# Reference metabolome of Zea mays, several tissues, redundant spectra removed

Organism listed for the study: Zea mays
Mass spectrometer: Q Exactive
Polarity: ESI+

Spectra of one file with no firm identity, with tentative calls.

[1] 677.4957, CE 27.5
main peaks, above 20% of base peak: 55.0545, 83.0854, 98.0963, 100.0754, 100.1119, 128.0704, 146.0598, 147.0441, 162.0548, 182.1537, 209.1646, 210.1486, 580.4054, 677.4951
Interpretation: Small ions: 128.0704 C6H10NO2+, 100.1119 C6H14N+, 100.0754 C5H10NO+, 98.0963 C6H12N+, 83.0854 C6H11+, 55.0545 C4H7+. Formula candidates: C35H69N2O10+ (100% of fragment height).

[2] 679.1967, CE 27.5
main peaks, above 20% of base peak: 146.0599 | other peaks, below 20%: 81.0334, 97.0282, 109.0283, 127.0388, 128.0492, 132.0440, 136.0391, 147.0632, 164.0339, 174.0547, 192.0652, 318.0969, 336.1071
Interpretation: Formula candidates: C30H35N2O16+ (96% of fragment height).

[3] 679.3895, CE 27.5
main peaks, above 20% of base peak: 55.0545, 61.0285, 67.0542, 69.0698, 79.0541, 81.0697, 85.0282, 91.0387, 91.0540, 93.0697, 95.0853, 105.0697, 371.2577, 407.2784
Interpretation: Tentative composition C33H59O14+.
Annotated peaks: m/z 407.2784 C24H39O5+ | m/z 371.2577 C24H35O3+ | m/z 105.0697 C8H9+ | m/z 95.0853 C7H11+ | m/z 93.0697 C7H9+ | m/z 91.0540 C7H7+ | m/z 91.0387 C3H7O3+ | m/z 85.0282 C4H5O2+ | m/z 81.0697 C6H9+ | m/z 79.0541 C6H7+ | m/z 69.0698 C5H9+ | m/z 67.0542 C5H7+ | m/z 61.0285 C2H5O2+ | m/z 55.0545 C4H7+

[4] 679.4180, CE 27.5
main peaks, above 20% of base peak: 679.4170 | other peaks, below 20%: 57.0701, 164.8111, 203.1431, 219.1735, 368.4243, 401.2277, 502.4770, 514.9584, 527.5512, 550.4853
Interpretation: Tentatively CC(C)(C)c1cc(CCC(=O)OCC(CO)(CO)COC(=O)CCc2cc(C(C)(C)C)c(O)c(C(C)(C)C)c2)cc(C(C)(C)C)c1O (C39H60O8, [M+Na]+). Class: Benzene and substituted derivatives.
Chance of each structure for C39H60O8 [M+Na]+: CC(C)(C)c1cc(CCC(=O)OCC(CO)(CO)COC(=O)CCc2cc(C(C)(C)C)c(O)c(C(C)(C)C)c2)cc(C(C)(C)C)c1O (0.62) | something else (0.38)
Annotated peaks: m/z 679.4170 C39H60NaO8+ precursor | m/z 219.1735 C15H23O+ | m/z 203.1431 C14H19O+ | m/z 57.0701 C4H9+

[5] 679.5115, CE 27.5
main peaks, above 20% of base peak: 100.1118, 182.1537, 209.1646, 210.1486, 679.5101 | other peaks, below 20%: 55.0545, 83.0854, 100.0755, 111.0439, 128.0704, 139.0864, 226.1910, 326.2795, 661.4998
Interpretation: [M+H]+ of C36H66N6O6; a weak lead is O=C1CCCCC(=O)NCCCCCCNC(=O)CCCCC(=O)NCCCCCCNC(=O)CCCCC(=O)NCCCCCCN1 or something close to it. Class: Lactams.
Chance of each structure for C36H66N6O6 [M+H]+: O=C1CCCCC(=O)NCCCCCCNC(=O)CCCCC(=O)NCCCCCCNC(=O)CCCCC(=O)NCCCCCCN1 (0.35) | something else (0.65)
Annotated peaks: m/z 679.5101 C36H67N6O6+ precursor | m/z 661.4998 C36H65N6O5+ (loss of H2O) | m/z 326.2795 C18H36N3O2+ | m/z 226.1910 C12H24N3O+ | m/z 210.1486 C12H20NO2+ | m/z 209.1646 C12H21N2O+ | m/z 182.1537 C11H20NO+ | m/z 139.0864 C7H11N2O+ | m/z 128.0704 C6H10NO2+ | m/z 111.0439 C6H7O2+ | m/z 100.1118 C6H14N+ | m/z 100.0755 C5H10NO+ | m/z 83.0854 C6H11+ | m/z 55.0545 C4H7+

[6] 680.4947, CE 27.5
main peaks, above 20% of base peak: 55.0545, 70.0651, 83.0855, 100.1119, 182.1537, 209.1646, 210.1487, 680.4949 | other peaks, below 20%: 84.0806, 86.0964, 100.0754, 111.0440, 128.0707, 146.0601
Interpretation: Tentative composition C36H66N5O7+.
Annotated peaks: m/z 680.4949 C36H66N5O7+ precursor | m/z 210.1487 C12H20NO2+ | m/z 209.1646 C12H21N2O+ | m/z 182.1537 C11H20NO+ | m/z 146.0601 C9H8NO+ | m/z 128.0707 C6H10NO2+ | m/z 111.0440 C6H7O2+ | m/z 100.1119 C6H14N+ | m/z 100.0754 C5H10NO+ | m/z 86.0964 C5H12N+ | m/z 84.0806 C5H10N+ | m/z 83.0855 C6H11+ | m/z 70.0651 C4H8N+ | m/z 55.0545 C4H7+

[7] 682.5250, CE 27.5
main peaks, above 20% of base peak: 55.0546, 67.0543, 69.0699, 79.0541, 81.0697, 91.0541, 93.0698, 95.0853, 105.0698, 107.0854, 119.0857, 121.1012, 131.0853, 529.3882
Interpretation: Formula candidates: C39H72NO8+ (91% of fragment height). Top candidate: [M+H]+ of C39H71NO8. Under C39H72NO8+: fragments: 131.0853 C10H11+, 121.1012 C9H13+, 119.0857 C9H11+, 107.0854 C8H11+, 105.0698 C8H9+, 95.0853 C7H11+, 93.0698 C7H9+, 91.0541 C7H7+, 81.0697 C6H9+, 79.0541 C6H7+, 69.0699 C5H9+, 67.0543 C5H7+, 55.0546 C4H7+.

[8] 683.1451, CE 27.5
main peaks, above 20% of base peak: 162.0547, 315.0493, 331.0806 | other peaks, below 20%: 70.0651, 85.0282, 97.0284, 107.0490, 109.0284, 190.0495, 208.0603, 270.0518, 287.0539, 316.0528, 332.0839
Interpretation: C29H31O19+; most likely C29H30O19 as [M+H]+. No structure assigned. Class: Flavonoids.
Chance of each structure for C29H30O19 [M+H]+: Tricin 7-diglucuronoside, COc1cc(-c2cc(=O)c3c(O)cc(OC4OC(C(=O)O)C(O)C(O)C4OC4OC(C(=O)O)C(O)C(O)C4O)cc3o2)cc(OC)c1O (0.07) | O=C(O)C1OC(OC(=O)C2OC(Oc3cc(O)c4c(=O)cc(-c5cc(O)c(O)c(CCO)c5)oc4c3)C(O)C(O)C2O)C(O)C(O)C1O (0.03) | COc1cc(-c2cc(=O)c3c(O)cc(OC4OC(C(=O)OC5OC(C(=O)O)C(O)C(O)C5O)C(O)C(O)C4O)cc3o2)cc(OC)c1O (0.03) | something else (0.87)
Annotated peaks: m/z 331.0806 C17H15O7+ | m/z 315.0493 C16H11O7+ | m/z 287.0539 C15H11O6+ | m/z 109.0284 C6H5O2+ | m/z 107.0490 C7H7O+ | m/z 97.0284 C5H5O2+ | m/z 85.0282 C4H5O2+

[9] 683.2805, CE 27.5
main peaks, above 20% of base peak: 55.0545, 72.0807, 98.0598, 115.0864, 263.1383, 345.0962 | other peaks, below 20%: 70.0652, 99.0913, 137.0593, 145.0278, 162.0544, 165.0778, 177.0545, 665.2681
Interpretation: Formula candidates: C35H43N2O12+ (100% of fragment height). Top candidate: [M+H]+ of C35H42N2O12. Under C35H43N2O12+: peaks explained: 665.2681 C35H41N2O11+, 345.0962 C18H17O7+, 263.1383 C14H19N2O3+, 177.0545 C10H9O3+, 162.0544 C9H8NO2+, 145.0278 C9H5O2+, 137.0593 C8H9O2+, 115.0864 C5H11N2O+, 99.0913 C5H11N2+, 98.0598 C5H8NO+, 72.0807 C4H10N+, 70.0652 C4H8N+, 55.0545 C4H7+.

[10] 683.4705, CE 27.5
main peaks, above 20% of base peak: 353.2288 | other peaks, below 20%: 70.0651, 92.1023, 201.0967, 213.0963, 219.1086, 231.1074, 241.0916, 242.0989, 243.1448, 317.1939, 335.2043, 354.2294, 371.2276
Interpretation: Tentative composition C36H68NaO10+.
Annotated peaks: m/z 371.2276 C16H35O9+ | m/z 353.2288 C18H34NaO5+ | m/z 241.0916 C8H17O8+

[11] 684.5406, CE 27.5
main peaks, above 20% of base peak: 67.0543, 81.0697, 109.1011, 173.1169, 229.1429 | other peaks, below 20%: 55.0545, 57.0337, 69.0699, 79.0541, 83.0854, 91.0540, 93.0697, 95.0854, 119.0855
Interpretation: C39H74NO8+; most likely C39H70O8 as [M+NH4]+. No structure assigned.
Chance of each structure for C39H70O8 [M+NH4]+: Uvaribonin, CCCCCCCCCCCCC(O)C1CCC(C(CC(O)CCCCCCCCCC(O)CCC2=CC(C)OC2=O)OC(C)=O)O1 (0.15) | Plagioneurin a, CCCCCCCCCCCCC(O)C1CCC(C(O)CC(CCCCC(O)CCCCCCCC2=CC(C)OC2=O)OC(C)=O)O1 (0.07) | something else (0.78)
Annotated peaks: m/z 229.1429 C12H21O4+ | m/z 173.1169 C9H17O3+ | m/z 119.0855 C9H11+ | m/z 109.1011 C8H13+ | m/z 95.0854 C7H11+ | m/z 93.0697 C7H9+ | m/z 91.0540 C7H7+ | m/z 83.0854 C6H11+ | m/z 81.0697 C6H9+ | m/z 79.0541 C6H7+ | m/z 69.0699 C5H9+ | m/z 67.0543 C5H7+ | m/z 57.0337 C3H5O+ | m/z 55.0545 C4H7+

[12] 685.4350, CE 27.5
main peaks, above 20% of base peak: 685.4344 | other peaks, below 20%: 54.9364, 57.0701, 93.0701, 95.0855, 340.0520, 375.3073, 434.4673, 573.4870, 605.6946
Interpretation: Small ions: 95.0855 C7H11+, 93.0701 C7H9+, 57.0701 C4H9+.

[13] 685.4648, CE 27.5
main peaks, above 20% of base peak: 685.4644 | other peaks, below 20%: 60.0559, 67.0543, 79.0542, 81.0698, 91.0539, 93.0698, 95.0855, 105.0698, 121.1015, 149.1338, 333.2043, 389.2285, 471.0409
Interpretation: Small ions: 121.1015 C9H13+, 105.0698 C8H9+, 95.0855 C7H11+, 93.0698 C7H9+, 91.0539 C7H7+, 81.0698 C6H9+, 79.0542 C6H7+, 67.0543 C5H7+. Commonly read as 91.0539 (benzyl or tropylium), though other structures fit.

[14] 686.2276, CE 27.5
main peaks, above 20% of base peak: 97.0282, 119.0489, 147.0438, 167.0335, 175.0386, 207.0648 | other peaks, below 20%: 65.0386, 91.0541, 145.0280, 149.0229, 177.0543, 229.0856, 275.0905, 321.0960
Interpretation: Likely Tenuifoliside B, COc1cc(C=CC(=O)OC2C(O)C(CO)OC2(CO)OC2OC(COC(=O)c3ccc(O)cc3)C(O)C(O)C2O)cc(OC)c1O or a close isomer (C30H36O17, [M+NH4]+). Class: Cinnamic acids and derivatives.
Chance of each structure for C30H36O17 [M+NH4]+: Tenuifoliside B, COc1cc(C=CC(=O)OC2C(O)C(CO)OC2(CO)OC2OC(COC(=O)c3ccc(O)cc3)C(O)C(O)C2O)cc(OC)c1O (0.45) | something else (0.55)
Annotated peaks: m/z 321.0960 C16H17O7+ | m/z 275.0905 C15H15O5+ | m/z 229.0856 C14H13O3+ | m/z 207.0648 C11H11O4+ | m/z 177.0543 C10H9O3+ | m/z 175.0386 C10H7O3+ | m/z 167.0335 C8H7O4+ | m/z 149.0229 C8H5O3+ | m/z 147.0438 C9H7O2+ | m/z 145.0280 C9H5O2+ | m/z 119.0489 C8H7O+ | m/z 97.0282 C5H5O2+ | m/z 91.0541 C7H7+ | m/z 65.0386 C5H5+

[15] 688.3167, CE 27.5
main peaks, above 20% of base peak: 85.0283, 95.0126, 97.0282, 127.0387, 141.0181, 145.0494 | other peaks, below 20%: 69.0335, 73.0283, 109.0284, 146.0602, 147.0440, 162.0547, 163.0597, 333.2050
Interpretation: C32H50NO15+; most likely C32H46O15 as [M+NH4]+. No structure assigned.
Annotated peaks: m/z 333.2050 C20H29O4+ | m/z 163.0597 C6H11O5+ | m/z 162.0547 C9H8NO2+ | m/z 147.0440 C9H7O2+ | m/z 145.0494 C6H9O4+ | m/z 141.0181 C6H5O4+ | m/z 127.0387 C6H7O3+ | m/z 109.0284 C6H5O2+ | m/z 97.0282 C5H5O2+ | m/z 95.0126 C5H3O2+ | m/z 85.0283 C4H5O2+ | m/z 73.0283 C3H5O2+ | m/z 69.0335 C4H5O+

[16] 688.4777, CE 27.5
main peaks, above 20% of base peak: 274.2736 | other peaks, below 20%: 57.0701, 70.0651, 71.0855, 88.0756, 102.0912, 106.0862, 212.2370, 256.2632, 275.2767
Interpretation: Formula candidates: C40H66NO8+ (94% of fragment height). Top candidate: [M+H]+ of C40H65NO8. Under C40H66NO8+: fragments: 274.2736 C16H36NO2+, 256.2632 C16H34NO+, 106.0862 C4H12NO2+, 88.0756 C4H10NO+, 70.0651 C4H8N+, 57.0701 C4H9+.

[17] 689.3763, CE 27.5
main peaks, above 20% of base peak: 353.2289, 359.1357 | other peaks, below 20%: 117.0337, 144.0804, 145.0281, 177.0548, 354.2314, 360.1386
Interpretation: Formula candidates: C38H54N2NaO8+ (100% of fragment height).

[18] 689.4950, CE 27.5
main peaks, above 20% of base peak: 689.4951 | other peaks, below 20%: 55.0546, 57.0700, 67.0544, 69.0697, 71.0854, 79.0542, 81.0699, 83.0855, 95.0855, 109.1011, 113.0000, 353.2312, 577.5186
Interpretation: Small ions: 109.1011 C8H13+, 95.0855 C7H11+, 83.0855 C6H11+, 81.0699 C6H9+, 79.0542 C6H7+, 71.0854 C5H11+, 69.0697 C5H9+, 67.0544 C5H7+, 57.0700 C4H9+, 55.0546 C4H7+. Formula candidates: C39H70NaO8+ (86% of fragment height).

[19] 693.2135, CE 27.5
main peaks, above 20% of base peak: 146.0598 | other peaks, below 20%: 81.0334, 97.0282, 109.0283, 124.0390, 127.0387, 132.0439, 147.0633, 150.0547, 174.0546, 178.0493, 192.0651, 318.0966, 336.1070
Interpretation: Formula candidates: C31H37N2O16+ (96% of fragment height). Under C31H37N2O16+: main product ions: 192.0651 C10H10NO3+, 174.0546 C10H8NO2+, 146.0598 C9H8NO+, 109.0283 C6H5O2+.

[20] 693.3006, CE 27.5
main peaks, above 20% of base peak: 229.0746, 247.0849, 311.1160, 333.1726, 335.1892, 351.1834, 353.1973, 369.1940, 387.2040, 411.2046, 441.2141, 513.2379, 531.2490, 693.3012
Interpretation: Precursor loses C6H10O5 to 531.2490, C6H12O6 to 513.2379, C12H20O10 to 369.1940.

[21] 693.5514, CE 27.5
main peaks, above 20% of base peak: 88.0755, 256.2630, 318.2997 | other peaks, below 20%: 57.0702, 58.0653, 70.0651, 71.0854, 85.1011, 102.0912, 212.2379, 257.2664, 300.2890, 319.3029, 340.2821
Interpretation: Small ions: 102.0912 C5H12NO+, 88.0755 C4H10NO+, 70.0651 C4H8N+, 57.0702 C4H9+. Commonly read as 70.0651 (proline immonium), though other structures fit. Formula candidates: C39H73N4O6+ (89% of fragment height).

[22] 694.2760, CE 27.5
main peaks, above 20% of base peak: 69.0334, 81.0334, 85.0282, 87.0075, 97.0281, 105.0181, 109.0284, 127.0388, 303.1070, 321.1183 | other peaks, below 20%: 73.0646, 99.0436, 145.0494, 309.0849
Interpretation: C26H48NO20+; most likely C26H44O20 as [M+NH4]+. No structure assigned.
Annotated peaks: m/z 321.1183 C13H21O9+ | m/z 309.0849 C14H15NO7+• | m/z 303.1070 C13H19O8+ | m/z 145.0494 C6H9O4+ | m/z 127.0388 C6H7O3+ | m/z 109.0284 C6H5O2+ | m/z 105.0181 C3H5O4+ | m/z 99.0436 C5H7O2+ | m/z 97.0281 C5H5O2+ | m/z 87.0075 C3H3O3+ | m/z 85.0282 C4H5O2+ | m/z 81.0334 C5H5O+ | m/z 73.0646 C4H9O+ | m/z 69.0334 C4H5O+

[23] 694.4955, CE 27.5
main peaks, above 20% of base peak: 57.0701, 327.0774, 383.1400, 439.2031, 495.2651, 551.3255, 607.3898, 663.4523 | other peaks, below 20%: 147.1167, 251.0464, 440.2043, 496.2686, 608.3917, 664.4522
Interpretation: Precursor loses CH5N to 663.4523. Small ions: 147.1167 C11H15+, 57.0701 C4H9+.

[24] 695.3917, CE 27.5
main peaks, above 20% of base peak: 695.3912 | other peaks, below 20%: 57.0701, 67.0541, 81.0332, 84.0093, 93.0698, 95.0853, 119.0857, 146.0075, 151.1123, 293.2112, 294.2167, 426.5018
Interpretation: Small ions: 119.0857 C9H11+, 95.0853 C7H11+, 93.0698 C7H9+, 81.0332 C5H5O+, 67.0541 C5H7+, 57.0701 C4H9+.

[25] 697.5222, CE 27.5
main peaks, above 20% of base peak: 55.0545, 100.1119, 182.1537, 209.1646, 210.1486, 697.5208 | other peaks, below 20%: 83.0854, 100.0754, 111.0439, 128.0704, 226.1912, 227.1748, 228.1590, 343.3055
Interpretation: Tentatively NCCCCCCNC(=O)CCCCC(=O)NCCCCCCNC(=O)CCCCC(=O)NCCCCCCNC(=O)CCCCC(=O)O (C36H68N6O7, [M+H]+).
Chance of each structure for C36H68N6O7 [M+H]+: NCCCCCCNC(=O)CCCCC(=O)NCCCCCCNC(=O)CCCCC(=O)NCCCCCCNC(=O)CCCCC(=O)O (0.67) | something else (0.33)
Annotated peaks: m/z 697.5208 C36H69N6O7+ precursor | m/z 343.3055 C18H39N4O2+ | m/z 228.1590 C12H22NO3+ | m/z 227.1748 C12H23N2O2+ | m/z 226.1912 C12H24N3O+ | m/z 210.1486 C12H20NO2+ | m/z 209.1646 C12H21N2O+ | m/z 182.1537 C11H20NO+ | m/z 128.0704 C6H10NO2+ | m/z 111.0439 C6H7O2+ | m/z 100.1119 C6H14N+ | m/z 100.0754 C5H10NO+ | m/z 83.0854 C6H11+ | m/z 55.0545 C4H7+

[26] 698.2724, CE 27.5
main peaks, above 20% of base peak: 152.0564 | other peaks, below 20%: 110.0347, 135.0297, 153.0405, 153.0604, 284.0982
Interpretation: Unknown.

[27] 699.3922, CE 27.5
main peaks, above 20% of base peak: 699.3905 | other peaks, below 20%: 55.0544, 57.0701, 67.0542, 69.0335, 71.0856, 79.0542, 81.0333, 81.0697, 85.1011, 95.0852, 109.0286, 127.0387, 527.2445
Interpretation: Small ions: 127.0387 C6H7O3+, 109.0286 C6H5O2+, 95.0852 C7H11+, 85.1011 C6H13+, 81.0697 C6H9+, 81.0333 C5H5O+, 79.0542 C6H7+, 71.0856 C5H11+, 69.0335 C4H5O+, 67.0542 C5H7+, 57.0701 C4H9+, 55.0544 C4H7+.

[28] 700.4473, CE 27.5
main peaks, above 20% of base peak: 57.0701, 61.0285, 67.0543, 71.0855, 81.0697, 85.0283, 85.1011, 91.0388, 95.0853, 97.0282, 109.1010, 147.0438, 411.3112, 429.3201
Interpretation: Formula candidates: C33H66NO14+ (96% of fragment height). Top candidate: [M+NH4]+ of C33H62O14. Under C33H66NO14+: fragment formulas: 429.3201 C24H45O6+, 147.0438 C9H7O2+, 109.1010 C8H13+, 97.0282 C5H5O2+, 95.0853 C7H11+, 91.0388 C3H7O3+, 85.1011 C6H13+, 85.0283 C4H5O2+, 81.0697 C6H9+, 71.0855 C5H11+, 67.0543 C5H7+, 61.0285 C2H5O2+, 57.0701 C4H9+.

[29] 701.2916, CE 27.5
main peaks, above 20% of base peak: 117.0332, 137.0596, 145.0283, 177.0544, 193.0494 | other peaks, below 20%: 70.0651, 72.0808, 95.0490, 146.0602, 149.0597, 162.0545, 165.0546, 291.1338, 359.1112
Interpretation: Small ions: 137.0596 C8H9O2+, 95.0490 C6H7O+, 72.0808 C4H10N+, 70.0651 C4H8N+. Formula candidates: C35H45N2O13+ (100% of fragment height).
